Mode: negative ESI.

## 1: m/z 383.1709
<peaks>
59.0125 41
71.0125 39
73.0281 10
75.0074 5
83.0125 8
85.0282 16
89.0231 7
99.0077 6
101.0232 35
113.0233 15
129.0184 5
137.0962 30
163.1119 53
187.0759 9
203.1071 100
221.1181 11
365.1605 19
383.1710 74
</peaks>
Losses from the precursor: H2O to 365.1605, C6H10O5 to 221.1181, C6H12O6 to 203.1071. Energy setting: 27.5.

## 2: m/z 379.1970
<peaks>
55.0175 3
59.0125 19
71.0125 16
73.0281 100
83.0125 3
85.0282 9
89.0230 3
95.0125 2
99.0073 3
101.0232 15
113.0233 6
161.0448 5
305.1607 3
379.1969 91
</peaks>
Likely formula C17H32O9 ([M-H]-, ion C17H31O9-). Energy setting: 27.5.

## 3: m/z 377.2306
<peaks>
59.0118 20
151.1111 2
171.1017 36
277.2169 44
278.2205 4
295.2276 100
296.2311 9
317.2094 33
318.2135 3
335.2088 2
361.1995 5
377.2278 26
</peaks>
Losses from the precursor: C2H4O2 to 317.2094. Energy setting: 27.5.

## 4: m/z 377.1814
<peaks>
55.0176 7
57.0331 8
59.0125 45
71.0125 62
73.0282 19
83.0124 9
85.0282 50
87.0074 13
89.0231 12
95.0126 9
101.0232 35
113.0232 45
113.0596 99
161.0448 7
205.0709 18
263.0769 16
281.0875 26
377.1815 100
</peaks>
Likely formula C17H30O9 ([M-H]-, ion C17H29O9-). Energy setting: 27.5.

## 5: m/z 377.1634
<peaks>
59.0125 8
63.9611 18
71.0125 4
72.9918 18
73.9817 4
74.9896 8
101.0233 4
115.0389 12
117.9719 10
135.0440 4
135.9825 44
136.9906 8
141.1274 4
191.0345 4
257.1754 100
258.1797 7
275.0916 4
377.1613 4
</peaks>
Best ion formula, uncertain: C20H25O7-. Energy setting: 27.5.

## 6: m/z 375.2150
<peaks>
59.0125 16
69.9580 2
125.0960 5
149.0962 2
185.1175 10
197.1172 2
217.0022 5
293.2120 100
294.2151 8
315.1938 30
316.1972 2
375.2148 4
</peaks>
Losses from the precursor: C2H4O2 to 315.1938. Energy setting: 27.5.

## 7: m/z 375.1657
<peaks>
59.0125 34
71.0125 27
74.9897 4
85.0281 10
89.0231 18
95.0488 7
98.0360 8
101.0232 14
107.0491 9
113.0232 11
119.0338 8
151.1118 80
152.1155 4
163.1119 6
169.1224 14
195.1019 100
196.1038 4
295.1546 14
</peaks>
Losses from the precursor: C6H12O6 to 195.1019. Fragments with one fitting formula: 98.0360 C3H4N3O-. Energy setting: 27.5.

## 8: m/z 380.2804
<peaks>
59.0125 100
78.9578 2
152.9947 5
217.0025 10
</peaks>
Best ion formula, uncertain: C22H38NO4-. Energy setting: 27.5.

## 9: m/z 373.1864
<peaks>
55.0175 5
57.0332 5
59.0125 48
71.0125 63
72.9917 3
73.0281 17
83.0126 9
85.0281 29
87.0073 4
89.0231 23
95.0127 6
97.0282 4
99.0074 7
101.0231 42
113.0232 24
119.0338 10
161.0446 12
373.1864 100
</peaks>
Best ion formula, uncertain: C18H29O8-. This spectrum alone may not be enough to confirm it. Energy setting: 27.5.

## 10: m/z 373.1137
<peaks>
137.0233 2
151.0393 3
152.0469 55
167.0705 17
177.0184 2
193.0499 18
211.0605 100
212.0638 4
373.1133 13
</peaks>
Losses from the precursor: C6H10O5 to 211.0605, C6H12O6 to 193.0499. Fragments with one fitting formula: 152.0469 C6H6N3O2-. Energy setting: 27.5.

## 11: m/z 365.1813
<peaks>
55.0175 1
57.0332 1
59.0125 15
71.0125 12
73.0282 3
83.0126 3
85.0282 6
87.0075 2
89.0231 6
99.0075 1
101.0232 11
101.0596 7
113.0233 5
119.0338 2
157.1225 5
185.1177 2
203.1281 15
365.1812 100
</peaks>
Losses from the precursor: C6H10O5 to 203.1281, C6H12O6 to 185.1177. Energy setting: 27.5.

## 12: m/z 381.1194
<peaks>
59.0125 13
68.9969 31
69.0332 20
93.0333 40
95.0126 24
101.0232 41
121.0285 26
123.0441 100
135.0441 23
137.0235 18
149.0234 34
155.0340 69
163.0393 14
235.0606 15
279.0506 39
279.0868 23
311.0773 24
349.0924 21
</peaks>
Likely formula C18H22O9 ([M-H]-, ion C18H21O9-). Energy setting: 27.5.

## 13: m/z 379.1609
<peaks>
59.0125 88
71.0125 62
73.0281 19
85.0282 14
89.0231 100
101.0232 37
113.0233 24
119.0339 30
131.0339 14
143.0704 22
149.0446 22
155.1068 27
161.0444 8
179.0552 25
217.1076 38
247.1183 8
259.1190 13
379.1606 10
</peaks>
Best ion formula, uncertain: C16H27O10-. This spectrum alone may not be enough to confirm it. Energy setting: 27.5.

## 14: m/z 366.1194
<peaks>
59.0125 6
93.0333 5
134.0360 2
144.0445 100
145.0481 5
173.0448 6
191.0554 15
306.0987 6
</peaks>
Likely formula C15H17NO6 ([M+CH3COO]-, ion C17H20NO8-). Energy setting: 27.5.

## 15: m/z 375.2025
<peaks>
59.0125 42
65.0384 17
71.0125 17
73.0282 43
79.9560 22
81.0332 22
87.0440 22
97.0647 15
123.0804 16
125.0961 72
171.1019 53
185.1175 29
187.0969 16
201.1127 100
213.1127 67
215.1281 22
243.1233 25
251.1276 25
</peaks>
Composition C18H31O8-; not identified further. Energy setting: 27.5.

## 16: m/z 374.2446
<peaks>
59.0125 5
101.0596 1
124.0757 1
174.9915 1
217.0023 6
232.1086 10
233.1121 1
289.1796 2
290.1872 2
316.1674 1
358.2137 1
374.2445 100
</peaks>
Likely formula C21H33N3O3 ([M-H]-, ion C21H32N3O3-). Energy setting: 27.5.

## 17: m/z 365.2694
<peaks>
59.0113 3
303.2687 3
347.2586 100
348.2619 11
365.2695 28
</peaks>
Composition C22H37O4-; not identified further. Energy setting: 27.5.

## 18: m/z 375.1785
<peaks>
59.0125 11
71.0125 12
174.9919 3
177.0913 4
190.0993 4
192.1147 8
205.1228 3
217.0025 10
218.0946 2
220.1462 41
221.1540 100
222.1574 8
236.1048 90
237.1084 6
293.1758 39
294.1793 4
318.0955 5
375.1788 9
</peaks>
Unassigned. Energy setting: 27.5.

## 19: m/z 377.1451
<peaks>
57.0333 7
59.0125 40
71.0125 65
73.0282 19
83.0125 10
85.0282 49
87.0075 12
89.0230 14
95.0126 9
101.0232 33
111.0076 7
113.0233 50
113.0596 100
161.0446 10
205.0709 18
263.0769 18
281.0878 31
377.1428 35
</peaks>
Likely formula C16H26O10 ([M-H]-, ion C16H25O10-). Energy setting: 27.5.

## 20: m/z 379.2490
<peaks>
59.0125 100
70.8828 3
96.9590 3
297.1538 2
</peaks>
Likely formula C22H36O5 ([M-H]-, ion C22H35O5-). Energy setting: 27.5.

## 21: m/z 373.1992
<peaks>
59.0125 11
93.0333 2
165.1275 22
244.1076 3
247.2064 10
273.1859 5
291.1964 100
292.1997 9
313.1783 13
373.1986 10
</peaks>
Losses from the precursor: C2H4O2 to 313.1783. Energy setting: 27.5.

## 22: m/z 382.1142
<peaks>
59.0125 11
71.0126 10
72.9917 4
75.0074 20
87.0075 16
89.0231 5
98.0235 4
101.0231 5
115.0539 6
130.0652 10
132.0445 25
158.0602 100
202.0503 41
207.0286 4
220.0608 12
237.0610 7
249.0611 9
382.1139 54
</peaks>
Losses from the precursor: C6H10O5 to 220.0608, C6H12O6 to 202.0503. Energy setting: 27.5.

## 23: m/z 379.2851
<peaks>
52.0047 1
92.0774 1
284.8666 1
295.0892 1
347.2594 10 C22H35O3- (CH4O lost)
348.2620 1
363.1514 3
379.2850 100 C23H39O4- (precursor)
</peaks>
Likely formula C23H40O4 ([M-H]-, ion C23H39O4-). Confidence 0.90. Energy setting: 27.5.
Structure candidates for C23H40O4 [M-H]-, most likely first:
CCCCCCCCCCCCCCCCC1(O)C=CC(=O)C1C(=O)OC: 0.16
CCCCCC1(O)C(C)=C(C)C(=O)C1CCCCCCCCCC(=O)OC: 0.03
something else: 0.81

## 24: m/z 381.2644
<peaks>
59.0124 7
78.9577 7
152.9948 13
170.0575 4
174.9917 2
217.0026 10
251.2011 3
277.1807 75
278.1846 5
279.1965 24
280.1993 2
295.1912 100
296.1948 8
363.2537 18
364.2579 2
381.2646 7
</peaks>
Likely formula C22H38O5 ([M-H]-, ion C22H37O5-). Energy setting: 27.5.

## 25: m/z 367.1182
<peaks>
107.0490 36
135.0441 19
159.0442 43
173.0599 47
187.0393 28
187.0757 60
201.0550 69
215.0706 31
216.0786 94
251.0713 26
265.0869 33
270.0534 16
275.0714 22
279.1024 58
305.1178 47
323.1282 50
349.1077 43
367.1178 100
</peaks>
Best ion formula, uncertain: C21H19O6-. Energy setting: 27.5.

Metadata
Study organism: Hydrangea macrophylla
Mass spectrometer: Q Exactive
Project: Reference metabolome of Hydrangea macrophylla, several tissues, redundant spectra removed
